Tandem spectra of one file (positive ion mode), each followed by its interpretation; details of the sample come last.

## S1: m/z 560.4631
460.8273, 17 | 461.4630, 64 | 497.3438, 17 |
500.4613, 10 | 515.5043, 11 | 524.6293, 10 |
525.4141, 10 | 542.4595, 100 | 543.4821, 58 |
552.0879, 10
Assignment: Best ion formula, uncertain: C35H62NO4+. tR 75.2 min.

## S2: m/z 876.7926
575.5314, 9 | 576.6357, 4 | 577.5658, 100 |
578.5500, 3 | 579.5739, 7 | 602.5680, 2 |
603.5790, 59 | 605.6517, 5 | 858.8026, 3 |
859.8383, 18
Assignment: Best ion formula, uncertain: C55H106NO6+. This scan alone may not settle the call. tR 76.3 min.

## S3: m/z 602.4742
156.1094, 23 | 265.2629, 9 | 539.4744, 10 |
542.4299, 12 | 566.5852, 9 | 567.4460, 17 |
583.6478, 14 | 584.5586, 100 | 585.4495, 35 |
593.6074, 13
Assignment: Best ion formula, uncertain: C37H64NO5+. tR 74.8 min.

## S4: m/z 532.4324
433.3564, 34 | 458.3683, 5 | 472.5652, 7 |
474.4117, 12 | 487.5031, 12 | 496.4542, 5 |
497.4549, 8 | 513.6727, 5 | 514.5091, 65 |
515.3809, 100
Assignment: Best ion formula, uncertain: C33H58NO4+. This scan alone may not settle the call. Some main peaks are unassigned, so the spectrum may be mixed. tR 74.9 min.

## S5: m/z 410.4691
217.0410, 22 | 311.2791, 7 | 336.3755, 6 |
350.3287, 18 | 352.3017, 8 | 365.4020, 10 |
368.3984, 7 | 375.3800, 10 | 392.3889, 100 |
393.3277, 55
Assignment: Best ion formula, uncertain: C28H60N+. Some main peaks are unassigned, so the spectrum may be mixed. tR 76.1 min.

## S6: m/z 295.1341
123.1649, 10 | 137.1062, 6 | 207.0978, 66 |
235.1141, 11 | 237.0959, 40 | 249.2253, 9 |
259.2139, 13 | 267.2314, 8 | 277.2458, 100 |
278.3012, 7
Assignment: Precursor loses C2H4O2 to 235.1141. tR 74.3 min.

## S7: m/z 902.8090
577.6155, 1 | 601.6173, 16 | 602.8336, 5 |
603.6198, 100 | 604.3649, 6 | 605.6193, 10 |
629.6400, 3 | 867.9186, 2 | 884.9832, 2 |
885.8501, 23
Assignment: Best ion formula, uncertain: C57H108NO6+. tR 74.5 min.

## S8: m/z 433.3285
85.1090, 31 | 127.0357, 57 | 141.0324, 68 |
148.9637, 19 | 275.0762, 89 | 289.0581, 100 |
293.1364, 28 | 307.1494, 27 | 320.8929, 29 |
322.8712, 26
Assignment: Best ion formula, uncertain: C27H45O4+. Some main peaks are unassigned, so the spectrum may be mixed. tR 74.4 min.

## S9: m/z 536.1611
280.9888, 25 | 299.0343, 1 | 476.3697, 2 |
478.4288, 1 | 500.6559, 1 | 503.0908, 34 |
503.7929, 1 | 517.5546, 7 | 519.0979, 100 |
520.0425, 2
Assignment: Likely siloxane background ion. This scan alone may not settle the call. tR 76.3 min.

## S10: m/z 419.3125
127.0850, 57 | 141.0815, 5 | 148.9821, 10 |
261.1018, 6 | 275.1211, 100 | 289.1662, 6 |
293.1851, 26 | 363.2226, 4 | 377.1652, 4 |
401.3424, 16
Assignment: Ion formula C26H43O4+; adduct and structure open. This scan alone may not settle the call. Some main peaks are unassigned, so the spectrum may be mixed. tR 76.2 min.

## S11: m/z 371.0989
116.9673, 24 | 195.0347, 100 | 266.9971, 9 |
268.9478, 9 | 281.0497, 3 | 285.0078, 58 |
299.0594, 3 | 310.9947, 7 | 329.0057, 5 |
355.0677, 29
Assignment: Likely siloxane background ion. tR 75.6 min.

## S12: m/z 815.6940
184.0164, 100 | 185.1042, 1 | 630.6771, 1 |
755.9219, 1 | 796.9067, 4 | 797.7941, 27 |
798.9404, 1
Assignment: Best ion formula, uncertain: C47H96N2O6P+. tR 74.3 min.

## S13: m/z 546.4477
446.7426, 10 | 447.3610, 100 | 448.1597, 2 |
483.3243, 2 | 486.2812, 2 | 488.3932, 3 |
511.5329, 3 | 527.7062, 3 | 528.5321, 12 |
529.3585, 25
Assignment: Best ion formula, uncertain: C34H60NO4+. tR 74.3 min.
Peak formulas, by exact mass: 447.3610: C32H47O+ (loss of C2H13NO3)

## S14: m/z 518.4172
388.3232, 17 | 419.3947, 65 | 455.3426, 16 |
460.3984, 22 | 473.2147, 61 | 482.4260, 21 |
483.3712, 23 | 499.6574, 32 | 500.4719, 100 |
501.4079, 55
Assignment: Best ion formula, uncertain: C32H56NO4+. tR 75.8 min.

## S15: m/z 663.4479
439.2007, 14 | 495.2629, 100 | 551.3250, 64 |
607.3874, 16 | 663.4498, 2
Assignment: Likely Tris(2,4-di-tert-butylphenyl)phosphate, CC(C)(C)c1ccc(OP(=O)(Oc2ccc(C(C)(C)C)cc2C(C)(C)C)Oc2ccc(C(C)(C)C)cc2C(C)(C)C)c(C(C)(C)C)c1 (C42H63O4P, [M+H]+). Class: Organic phosphoric acids and derivatives. tR 74.6 min.
Peak formulas, by exact mass: 663.4498: precursor; 607.3874: C38H56O4P+ (loss of C4H8); 551.3250: C34H48O4P+ (loss of C8H16); 495.2629: C30H40O4P+ (loss of C12H24); 439.2007: C26H32O4P+
Possible structures for C42H63O4P [M+H]+ (probability): Tris(2,4-di-tert-butylphenyl)phosphate, CC(C)(C)c1ccc(OP(=O)(Oc2ccc(C(C)(C)C)cc2C(C)(C)C)Oc2ccc(C(C)(C)C)cc2C(C)(C)C)c(C(C)(C)C)c1 (80%); tris(3,5-ditert-butylphenyl) phosphate, CC(C)(C)c1cc(OP(=O)(Oc2cc(C(C)(C)C)cc(C(C)(C)C)c2)Oc2cc(C(C)(C)C)cc(C(C)(C)C)c2)cc(C(C)(C)C)c1 (4%); not listed (16%)

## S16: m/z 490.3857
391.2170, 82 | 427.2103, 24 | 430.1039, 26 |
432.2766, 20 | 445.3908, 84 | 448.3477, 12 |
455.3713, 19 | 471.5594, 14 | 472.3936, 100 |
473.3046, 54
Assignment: Best ion formula, uncertain: C30H52NO4+. Some main peaks are unassigned, so the spectrum may be mixed. tR 74.9 min.

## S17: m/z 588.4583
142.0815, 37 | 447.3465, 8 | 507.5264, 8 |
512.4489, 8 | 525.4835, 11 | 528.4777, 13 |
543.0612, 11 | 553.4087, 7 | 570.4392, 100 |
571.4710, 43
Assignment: Best ion formula, uncertain: C36H62NO5+. tR 74.1 min.

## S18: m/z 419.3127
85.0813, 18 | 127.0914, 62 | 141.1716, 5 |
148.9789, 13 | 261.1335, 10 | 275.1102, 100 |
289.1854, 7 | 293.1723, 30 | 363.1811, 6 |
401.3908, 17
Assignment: Ion formula C26H43O4+; adduct and structure open. This scan alone may not settle the call. Some main peaks are unassigned, so the spectrum may be mixed. tR 74.1 min.

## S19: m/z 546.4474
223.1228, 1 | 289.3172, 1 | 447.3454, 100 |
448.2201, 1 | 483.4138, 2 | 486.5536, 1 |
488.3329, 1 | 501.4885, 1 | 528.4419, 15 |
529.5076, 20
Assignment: Ranked ion formulas (unconfirmed): C34H60NO4+ 0.21. tR 75.3 min.

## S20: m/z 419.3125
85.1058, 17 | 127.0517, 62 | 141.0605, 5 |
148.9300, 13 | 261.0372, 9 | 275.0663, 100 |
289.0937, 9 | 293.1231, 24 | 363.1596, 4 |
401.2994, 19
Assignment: Best ion formula, uncertain: C26H43O4+. Some main peaks are unassigned, so the spectrum may be mixed. tR 75.2 min.

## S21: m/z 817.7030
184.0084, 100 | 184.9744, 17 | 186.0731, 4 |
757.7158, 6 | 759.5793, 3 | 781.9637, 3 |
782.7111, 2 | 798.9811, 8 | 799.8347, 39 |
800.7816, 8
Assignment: Best ion formula, uncertain: C47H96N2O6P+. What was isolated is the M+2 isotope of that ion. tR 74.3 min.

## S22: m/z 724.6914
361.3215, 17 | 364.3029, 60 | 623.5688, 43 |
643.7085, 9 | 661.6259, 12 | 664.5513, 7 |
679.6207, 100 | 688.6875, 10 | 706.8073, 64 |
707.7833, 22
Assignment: Best ion formula, uncertain: C49H90NO2+. This scan alone may not settle the call. tR 74.4 min.

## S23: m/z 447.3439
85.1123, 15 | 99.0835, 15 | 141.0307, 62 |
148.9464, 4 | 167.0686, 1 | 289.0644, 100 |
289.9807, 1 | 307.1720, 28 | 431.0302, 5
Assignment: Best ion formula, uncertain: C28H47O4+. Some main peaks are unassigned, so the spectrum may be mixed. tR 74.7 min.

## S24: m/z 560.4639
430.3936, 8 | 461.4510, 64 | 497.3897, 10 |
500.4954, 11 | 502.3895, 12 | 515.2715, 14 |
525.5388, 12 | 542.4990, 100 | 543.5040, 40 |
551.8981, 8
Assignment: Ion formula C35H62NO4+; adduct and structure open. This scan alone may not settle the call. Some main peaks are unassigned, so the spectrum may be mixed. tR 74.1 min.

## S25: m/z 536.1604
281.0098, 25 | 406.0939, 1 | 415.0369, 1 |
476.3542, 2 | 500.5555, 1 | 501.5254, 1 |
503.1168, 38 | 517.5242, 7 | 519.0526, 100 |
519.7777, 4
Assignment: Likely siloxane background ion. This scan alone may not settle the call. tR 75.1 min.

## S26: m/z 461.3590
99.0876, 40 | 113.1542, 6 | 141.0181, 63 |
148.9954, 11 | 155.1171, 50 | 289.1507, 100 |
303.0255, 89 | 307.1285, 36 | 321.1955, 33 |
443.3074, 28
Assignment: Ion formula C29H49O4+; adduct and structure open. This scan alone may not settle the call. Some main peaks are unassigned, so the spectrum may be mixed. tR 75.2 min.

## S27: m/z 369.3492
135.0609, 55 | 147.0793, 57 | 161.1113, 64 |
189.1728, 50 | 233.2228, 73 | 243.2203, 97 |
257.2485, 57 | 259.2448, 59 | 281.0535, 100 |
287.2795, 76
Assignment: Ion formula C27H45+; adduct and structure open. This scan alone may not settle the call. Some main peaks are unassigned, so the spectrum may be mixed. tR 74.3 min.

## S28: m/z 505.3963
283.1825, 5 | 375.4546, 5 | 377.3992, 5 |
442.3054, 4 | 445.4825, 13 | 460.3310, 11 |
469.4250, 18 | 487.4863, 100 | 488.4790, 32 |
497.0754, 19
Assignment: Ion formula C30H53N2O4+; adduct and structure open. This scan alone may not settle the call. Some main peaks are unassigned, so the spectrum may be mixed. tR 75.6 min.

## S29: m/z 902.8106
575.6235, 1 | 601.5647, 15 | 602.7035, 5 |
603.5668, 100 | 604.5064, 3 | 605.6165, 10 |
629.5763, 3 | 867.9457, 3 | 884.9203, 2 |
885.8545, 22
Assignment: Best ion formula, uncertain: C57H108NO6+. tR 75.5 min.
Peak formulas, by exact mass: 603.5668: C40H75O3+

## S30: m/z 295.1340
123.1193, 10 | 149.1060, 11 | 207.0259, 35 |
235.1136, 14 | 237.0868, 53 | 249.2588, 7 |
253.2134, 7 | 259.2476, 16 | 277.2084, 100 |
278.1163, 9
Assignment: Likely siloxane background ion. This scan alone may not settle the call. tR 75.4 min.

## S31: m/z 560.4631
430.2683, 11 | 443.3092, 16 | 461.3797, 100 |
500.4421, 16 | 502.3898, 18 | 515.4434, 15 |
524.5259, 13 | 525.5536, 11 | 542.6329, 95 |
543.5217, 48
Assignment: Precursor loses CH3NO to 515.4434, C2H4O2 to 500.4421. tR 76.2 min.

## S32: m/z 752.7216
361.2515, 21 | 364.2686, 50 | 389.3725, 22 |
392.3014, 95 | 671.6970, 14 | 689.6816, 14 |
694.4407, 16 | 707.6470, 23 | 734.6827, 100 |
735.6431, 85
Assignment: Best ion formula, uncertain: C51H94NO2+. This scan alone may not settle the call. Some main peaks are unassigned, so the spectrum may be mixed. tR 75.1 min.

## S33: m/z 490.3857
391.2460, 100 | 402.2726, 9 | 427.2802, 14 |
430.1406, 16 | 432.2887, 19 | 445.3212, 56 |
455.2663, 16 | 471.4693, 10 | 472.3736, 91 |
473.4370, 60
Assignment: Best ion formula, uncertain: C30H52NO4+. tR 76.0 min.

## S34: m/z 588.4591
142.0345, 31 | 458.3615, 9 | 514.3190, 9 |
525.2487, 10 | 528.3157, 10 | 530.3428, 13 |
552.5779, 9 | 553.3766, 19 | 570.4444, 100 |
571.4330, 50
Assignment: Best ion formula, uncertain: C36H62NO5+. tR 75.5 min.

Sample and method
Sample origin: Mus musculus
Mass spectrometer: LTQ Orbitrap Velos Pro
This injection: method: lipidomics LC-MS/MS positive mode, LTQ Orbitrap Velos Pro; time: 7 days; material: lung
Project: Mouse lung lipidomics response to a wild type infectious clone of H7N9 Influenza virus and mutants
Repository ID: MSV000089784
